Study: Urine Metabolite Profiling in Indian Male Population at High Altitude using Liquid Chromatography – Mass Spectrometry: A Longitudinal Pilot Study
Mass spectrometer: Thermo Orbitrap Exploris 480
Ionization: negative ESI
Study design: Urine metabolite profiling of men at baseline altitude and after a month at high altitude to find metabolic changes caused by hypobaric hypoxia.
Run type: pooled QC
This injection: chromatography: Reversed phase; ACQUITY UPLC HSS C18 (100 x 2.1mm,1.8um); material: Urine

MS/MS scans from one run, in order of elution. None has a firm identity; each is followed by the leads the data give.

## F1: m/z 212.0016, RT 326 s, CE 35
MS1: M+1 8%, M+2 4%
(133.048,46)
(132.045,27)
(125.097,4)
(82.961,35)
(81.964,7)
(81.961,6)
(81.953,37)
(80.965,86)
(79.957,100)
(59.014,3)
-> Likely Indoxyl sulfate, O=S(=O)(O)Oc1c[nH]c2ccccc12 (C8H7NO4S, [M-H]-). Class: Organic sulfuric acids and derivatives.
Chance of each structure for C8H7NO4S [M-H]-: Indoxyl sulfate, O=S(=O)(O)Oc1c[nH]c2ccccc12: 0.87 | none of these: 0.13

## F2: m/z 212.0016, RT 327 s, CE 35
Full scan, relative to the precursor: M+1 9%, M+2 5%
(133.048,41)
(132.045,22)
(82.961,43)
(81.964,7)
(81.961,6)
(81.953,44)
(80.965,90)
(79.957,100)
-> Likely Indoxyl sulfate, O=S(=O)(O)Oc1c[nH]c2ccccc12 (C8H7NO4S, [M-H]-). Class: Organic sulfuric acids and derivatives.
Chance of each structure for C8H7NO4S [M-H]-: Indoxyl sulfate, O=S(=O)(O)Oc1c[nH]c2ccccc12: 0.87 | none of these: 0.13

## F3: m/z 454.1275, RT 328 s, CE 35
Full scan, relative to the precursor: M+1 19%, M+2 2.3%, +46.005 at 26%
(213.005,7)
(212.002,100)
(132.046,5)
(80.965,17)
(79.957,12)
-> Tentative composition C19H24N3O8S-.

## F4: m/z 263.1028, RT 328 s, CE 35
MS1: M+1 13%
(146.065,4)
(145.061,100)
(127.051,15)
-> Main product ions: 145.061 C5H9N2O3-, 127.051 C5H7N2O2-. Likely Phenylacetylglutamine, NC(=O)CCC(NC(=O)Cc1ccccc1)C(=O)O (C13H16N2O4, [M-H]-). Class: Carboxylic acids and derivatives.
Chance of each structure for C13H16N2O4 [M-H]-: Phenylacetylglutamine, NC(=O)CCC(NC(=O)Cc1ccccc1)C(=O)O: 0.82 | none of these: 0.18

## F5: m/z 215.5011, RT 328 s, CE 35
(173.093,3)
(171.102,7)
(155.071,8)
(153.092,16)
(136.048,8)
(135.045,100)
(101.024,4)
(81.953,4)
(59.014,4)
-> Unknown.

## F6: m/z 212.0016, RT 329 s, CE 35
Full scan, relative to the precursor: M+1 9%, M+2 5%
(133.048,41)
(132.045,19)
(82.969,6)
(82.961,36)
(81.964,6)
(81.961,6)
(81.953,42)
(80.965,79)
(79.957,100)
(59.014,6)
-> Peaks explained: 132.045 C8H6NO-, 80.965 HO3S-, 59.014 C2H3O2-. Likely Indoxyl sulfate, O=S(=O)(O)Oc1c[nH]c2ccccc12 (C8H7NO4S, [M-H]-). Class: Organic sulfuric acids and derivatives.
Chance of each structure for C8H7NO4S [M-H]-: Indoxyl sulfate, O=S(=O)(O)Oc1c[nH]c2ccccc12: 0.87 | none of these: 0.13

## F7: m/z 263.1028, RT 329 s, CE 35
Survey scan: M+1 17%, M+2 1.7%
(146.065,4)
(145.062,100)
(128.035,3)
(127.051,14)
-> Likely Phenylacetylglutamine, NC(=O)CCC(NC(=O)Cc1ccccc1)C(=O)O (C13H16N2O4, [M-H]-). Class: Carboxylic acids and derivatives.
Chance of each structure for C13H16N2O4 [M-H]-: Phenylacetylglutamine, NC(=O)CCC(NC(=O)Cc1ccccc1)C(=O)O: 0.82 | none of these: 0.18

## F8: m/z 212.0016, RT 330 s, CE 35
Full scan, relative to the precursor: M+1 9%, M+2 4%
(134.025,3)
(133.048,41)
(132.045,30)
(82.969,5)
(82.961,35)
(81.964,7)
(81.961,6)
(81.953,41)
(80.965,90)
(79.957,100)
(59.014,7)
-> Peaks explained: 132.045 C8H6NO-, 80.965 HO3S-. Likely Indoxyl sulfate, O=S(=O)(O)Oc1c[nH]c2ccccc12 (C8H7NO4S, [M-H]-). Class: Organic sulfuric acids and derivatives.
Chance of each structure for C8H7NO4S [M-H]-: Indoxyl sulfate, O=S(=O)(O)Oc1c[nH]c2ccccc12: 0.87 | none of these: 0.13
